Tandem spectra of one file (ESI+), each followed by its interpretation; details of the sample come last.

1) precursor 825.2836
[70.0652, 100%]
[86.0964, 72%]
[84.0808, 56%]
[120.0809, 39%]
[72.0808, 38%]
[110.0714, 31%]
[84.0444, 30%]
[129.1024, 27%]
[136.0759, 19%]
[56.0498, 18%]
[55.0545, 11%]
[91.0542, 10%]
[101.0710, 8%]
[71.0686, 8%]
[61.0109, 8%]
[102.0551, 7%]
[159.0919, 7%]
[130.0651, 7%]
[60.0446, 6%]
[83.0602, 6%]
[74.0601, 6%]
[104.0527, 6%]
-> Low-mass fragments fit 159.0919 C10H11N2+, 136.0759 C8H10NO+, 130.0651 C9H8N+, 110.0714 C5H8N3+, 102.0551 C4H8NO2+, 101.0710 C4H9N2O+, 91.0542 C7H7+, 86.0964 C5H12N+, 84.0808 C5H10N+, 84.0444 C4H6NO+, 83.0602 C4H7N2+, 74.0601 C3H8NO+, 72.0808 C4H10N+, 70.0652 C4H8N+, 60.0446 C2H6NO+, 56.0498 C3H6N+, 55.0545 C4H7+. No confident formula. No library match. RT = 303 s

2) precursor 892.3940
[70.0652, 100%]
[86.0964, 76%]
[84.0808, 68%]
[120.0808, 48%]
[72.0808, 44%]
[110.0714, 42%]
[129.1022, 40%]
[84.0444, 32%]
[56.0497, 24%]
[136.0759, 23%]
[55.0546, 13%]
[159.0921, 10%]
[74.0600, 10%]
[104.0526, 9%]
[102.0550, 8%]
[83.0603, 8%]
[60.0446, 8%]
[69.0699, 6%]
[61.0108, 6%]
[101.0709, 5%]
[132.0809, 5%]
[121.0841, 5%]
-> Low-mass fragments fit 159.0921 C10H11N2+, 136.0759 C8H10NO+, 110.0714 C5H8N3+, 102.0550 C4H8NO2+, 86.0964 C5H12N+, 84.0808 C5H10N+, 84.0444 C4H6NO+, 83.0603 C4H7N2+, 74.0600 C3H8NO+, 72.0808 C4H10N+, 70.0652 C4H8N+, 69.0699 C5H9+, 60.0446 C2H6NO+, 56.0497 C3H6N+, 55.0546 C4H7+. No confident formula. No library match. RT = 303 s

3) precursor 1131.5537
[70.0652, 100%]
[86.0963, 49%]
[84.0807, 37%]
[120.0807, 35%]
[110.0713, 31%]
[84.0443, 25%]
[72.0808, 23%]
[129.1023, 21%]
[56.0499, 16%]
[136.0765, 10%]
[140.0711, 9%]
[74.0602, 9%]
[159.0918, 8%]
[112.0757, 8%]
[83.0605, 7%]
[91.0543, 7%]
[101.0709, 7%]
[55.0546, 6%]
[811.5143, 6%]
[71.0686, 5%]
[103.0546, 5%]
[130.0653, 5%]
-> Low-mass fragments fit 159.0918 C10H11N2+, 140.0711 C7H10NO2+, 112.0757 C6H10NO+, 110.0713 C5H8N3+, 101.0709 C4H9N2O+, 91.0543 C7H7+, 86.0963 C5H12N+, 84.0807 C5H10N+, 84.0443 C4H6NO+, 83.0605 C4H7N2+, 74.0602 C3H8NO+, 72.0808 C4H10N+, 70.0652 C4H8N+, 56.0499 C3H6N+, 55.0546 C4H7+. No confident formula. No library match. RT = 304 s

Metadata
Source: Mus musculus
Acquired on: Q Exactive
Material: liver
Extract: 70% methanol
Study: BAAT knockout mouse metabolome
Keywords: Mouse, bile acid, BAAT
Repository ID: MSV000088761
